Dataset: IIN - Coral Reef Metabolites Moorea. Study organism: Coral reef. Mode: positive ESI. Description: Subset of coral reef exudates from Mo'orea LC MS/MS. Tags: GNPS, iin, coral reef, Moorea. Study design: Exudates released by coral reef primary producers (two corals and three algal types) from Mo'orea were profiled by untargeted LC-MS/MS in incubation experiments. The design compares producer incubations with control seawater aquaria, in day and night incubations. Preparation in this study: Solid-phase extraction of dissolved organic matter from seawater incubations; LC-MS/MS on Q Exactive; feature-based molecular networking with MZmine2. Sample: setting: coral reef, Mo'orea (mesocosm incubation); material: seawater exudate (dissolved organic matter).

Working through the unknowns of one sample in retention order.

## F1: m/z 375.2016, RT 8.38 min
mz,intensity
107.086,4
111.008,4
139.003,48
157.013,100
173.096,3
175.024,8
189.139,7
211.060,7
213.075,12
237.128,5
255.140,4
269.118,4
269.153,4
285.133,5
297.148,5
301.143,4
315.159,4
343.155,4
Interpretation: C18H31O8+; most likely C18H30O8 as [M+H]+. No structure assigned. Class: Carboxylic acids and derivatives.
Assigned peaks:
285.133 = C14H21O6+ (loss of C4H10O2)
213.075 = C10H13O5+
175.024 = C6H7O6+
157.013 = C6H5O5+

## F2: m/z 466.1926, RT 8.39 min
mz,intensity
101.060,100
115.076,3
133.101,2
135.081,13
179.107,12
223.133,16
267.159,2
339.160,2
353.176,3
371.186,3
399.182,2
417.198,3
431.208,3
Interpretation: Ion formula probably C19H32NO12+.
Assigned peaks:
223.133 = C13H19O3+
179.107 = C11H15O2+
135.081 = C9H11O+
101.060 = C5H9O2+

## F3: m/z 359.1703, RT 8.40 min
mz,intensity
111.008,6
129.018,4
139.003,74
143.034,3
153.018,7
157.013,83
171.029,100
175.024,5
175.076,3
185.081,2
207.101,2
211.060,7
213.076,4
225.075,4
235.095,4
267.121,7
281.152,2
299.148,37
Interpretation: C17H27O8+; most likely C17H26O8 as [M+H]+. No structure assigned.
Assigned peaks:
299.148 = C15H23O6+ (loss of C2H4O2)
213.076 = C10H13O5+
211.060 = C10H11O5+
175.024 = C6H7O6+
171.029 = C7H7O5+
157.013 = C6H5O5+
153.018 = C7H5O4+
111.008 = C5H3O3+

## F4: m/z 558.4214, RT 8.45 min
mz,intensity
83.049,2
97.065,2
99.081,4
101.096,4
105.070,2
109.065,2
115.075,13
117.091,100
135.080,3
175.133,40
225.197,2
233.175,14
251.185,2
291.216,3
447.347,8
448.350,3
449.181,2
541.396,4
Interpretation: Tentatively PPG (9), CC(O)COC(C)COC(C)COC(C)COC(C)COC(C)COC(C)COC(C)COC(C)CO (C27H56O10, [M+NH4]+). Class: Organooxygen compounds.
Assigned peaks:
233.175 = C12H25O4+
175.133 = C9H19O3+
117.091 = C6H13O2+
115.075 = C6H11O2+
99.081 = C6H11O+
Ranked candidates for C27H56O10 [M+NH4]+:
PPG (9), CC(O)COC(C)COC(C)COC(C)COC(C)COC(C)COC(C)COC(C)COC(C)CO, p=0.66
something else, p=0.34

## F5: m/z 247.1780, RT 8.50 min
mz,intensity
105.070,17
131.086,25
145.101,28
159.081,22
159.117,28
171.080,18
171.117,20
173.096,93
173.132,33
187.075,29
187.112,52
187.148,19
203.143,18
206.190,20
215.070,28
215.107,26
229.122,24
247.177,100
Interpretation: Composition C13H24N2NaO+; not identified further. Another ion of the same compound would help confirm this.

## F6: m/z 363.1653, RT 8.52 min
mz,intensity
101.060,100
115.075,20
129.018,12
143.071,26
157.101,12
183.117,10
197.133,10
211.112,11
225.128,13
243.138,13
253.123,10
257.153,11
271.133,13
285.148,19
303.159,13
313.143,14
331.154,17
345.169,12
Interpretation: Ion formula probably C16H27O9+.
Assigned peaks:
211.112 = C15H15O+
197.133 = C15H17+
183.117 = C14H15+
157.101 = C12H13+
143.071 = C7H11O3+
129.018 = C5H5O4+
115.075 = C6H11O2+
101.060 = C5H9O2+

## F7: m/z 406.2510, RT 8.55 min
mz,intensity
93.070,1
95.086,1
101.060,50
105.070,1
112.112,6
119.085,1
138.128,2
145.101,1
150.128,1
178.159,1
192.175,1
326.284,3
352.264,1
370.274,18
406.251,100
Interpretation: Mass differences fit HCl to 370.274. Low-mass fragments fit 112.112 C7H14N+, 101.060 C5H9O2+. Tentative formulas, best first: C24H37ClNO2+, score 0.29. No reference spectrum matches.

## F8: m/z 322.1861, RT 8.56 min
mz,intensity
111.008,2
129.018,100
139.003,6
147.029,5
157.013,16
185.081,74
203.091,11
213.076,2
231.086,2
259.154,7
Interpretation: [M+NH4]+ of C14H24O7; a weak lead is 1,3-Dibutyl citrate, CCCCOC(=O)CC(O)(CC(=O)OCCCC)C(=O)O or something close to it. Class: Carboxylic acids and derivatives.
Assigned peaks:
259.154 = C13H23O5+ (loss of CH5NO2)
203.091 = C9H15O5+
157.013 = C6H5O5+
147.029 = C5H7O5+
129.018 = C5H5O4+
Ranked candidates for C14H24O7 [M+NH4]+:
1,3-Dibutyl citrate, CCCCOC(=O)CC(O)(CC(=O)OCCCC)C(=O)O, p=0.28
5-butoxy-3-butoxycarbonyl-3-hydroxy-5-oxopentanoic acid, CCCCOC(=O)CC(O)(CC(=O)O)C(=O)OCCCC, p=0.09
something else, p=0.63

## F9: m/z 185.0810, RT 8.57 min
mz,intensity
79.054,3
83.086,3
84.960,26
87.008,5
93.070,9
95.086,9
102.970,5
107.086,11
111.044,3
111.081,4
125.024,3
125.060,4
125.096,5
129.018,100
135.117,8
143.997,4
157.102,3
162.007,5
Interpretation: C9H13O4+; most likely C9H12O4 as [M+H]+. No structure assigned.
Assigned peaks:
129.018 = C5H5O4+ (loss of C4H8)
107.086 = C8H11+ (loss of CH2O4)
95.086 = C7H11+ (loss of C2H2O4)
93.070 = C7H9+ (loss of C2H4O4)
87.008 = C3H3O3+ (loss of C6H10O)

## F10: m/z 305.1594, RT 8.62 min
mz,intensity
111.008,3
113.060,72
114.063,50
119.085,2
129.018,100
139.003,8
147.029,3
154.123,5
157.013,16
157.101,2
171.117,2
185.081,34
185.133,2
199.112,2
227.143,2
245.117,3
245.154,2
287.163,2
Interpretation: [M+H]+ of C14H24O7; a weak lead is 1,3-Dibutyl citrate, CCCCOC(=O)CC(O)(CC(=O)OCCCC)C(=O)O or something close to it. Class: Carboxylic acids and derivatives.
Assigned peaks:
185.081 = C9H13O4+
157.013 = C6H5O5+
129.018 = C5H5O4+
113.060 = C6H9O2+
Ranked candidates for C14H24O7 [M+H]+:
5-butoxy-3-butoxycarbonyl-3-hydroxy-5-oxopentanoic acid, CCCCOC(=O)CC(O)(CC(=O)O)C(=O)OCCCC, p=0.18
1,3-Dibutyl citrate, CCCCOC(=O)CC(O)(CC(=O)OCCCC)C(=O)O, p=0.10
CCCCOC(=O)CC(O)(CC(=O)OCC)C(=O)OCC, p=0.08
something else, p=0.64

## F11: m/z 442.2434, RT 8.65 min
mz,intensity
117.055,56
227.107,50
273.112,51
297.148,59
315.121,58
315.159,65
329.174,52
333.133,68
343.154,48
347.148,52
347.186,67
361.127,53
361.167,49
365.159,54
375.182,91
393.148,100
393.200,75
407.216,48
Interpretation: C22H36NO8+; most likely C22H32O8 as [M+NH4]+. No structure assigned.

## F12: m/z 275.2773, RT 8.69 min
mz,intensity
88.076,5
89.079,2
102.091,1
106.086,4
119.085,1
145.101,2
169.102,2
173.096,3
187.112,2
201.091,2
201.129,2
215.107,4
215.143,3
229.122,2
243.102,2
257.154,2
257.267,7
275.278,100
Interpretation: Mass differences fit H2O to 257.267. No formula scored well. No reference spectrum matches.

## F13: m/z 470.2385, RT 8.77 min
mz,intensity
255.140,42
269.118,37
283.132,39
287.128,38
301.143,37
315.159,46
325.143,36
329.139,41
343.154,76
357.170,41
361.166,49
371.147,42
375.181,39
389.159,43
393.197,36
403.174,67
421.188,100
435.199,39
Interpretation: C23H36NO9+; most likely C23H32O9 as [M+NH4]+. No structure assigned.

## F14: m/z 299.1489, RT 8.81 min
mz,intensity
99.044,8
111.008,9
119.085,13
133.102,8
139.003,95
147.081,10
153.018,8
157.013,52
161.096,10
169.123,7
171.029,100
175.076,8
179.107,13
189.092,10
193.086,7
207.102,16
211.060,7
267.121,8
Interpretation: Likely calcium adduct ion: CaC9H27N2O6+.

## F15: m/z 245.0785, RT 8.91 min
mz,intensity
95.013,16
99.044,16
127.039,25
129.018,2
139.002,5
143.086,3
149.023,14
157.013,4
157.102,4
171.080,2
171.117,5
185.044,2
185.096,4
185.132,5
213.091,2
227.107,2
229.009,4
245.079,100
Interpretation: [M+Na]+ of C12H14O4; a weak lead is Diethyl phthalate, CCOC(=O)c1ccccc1C(=O)OCC or something close to it.
Assigned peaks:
245.079 = C12H14NaO4+ (precursor)
171.080 = C12H11O+ (loss of H3NaO3)
149.023 = C8H5O3+ (loss of C4H9NaO)
143.086 = C11H11+
129.018 = C5H5O4+
127.039 = C6H7O3+
99.044 = C5H7O2+
95.013 = C5H3O2+
Ranked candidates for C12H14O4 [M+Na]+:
Diethyl phthalate, CCOC(=O)c1ccccc1C(=O)OCC, p=0.13
something else, p=0.87
